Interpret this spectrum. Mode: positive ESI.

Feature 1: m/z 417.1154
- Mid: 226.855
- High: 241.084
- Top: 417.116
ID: C16H26KO10+; most likely C16H26O10 as [M+K]+. No structure assigned. Another ion of the same compound would help confirm this. (p = 0.79). CE 30.
Peak assignments: 241.084 = C10H18KO4+ (loss of C6H8O6) | 417.116 = C16H26KO10+ precursor
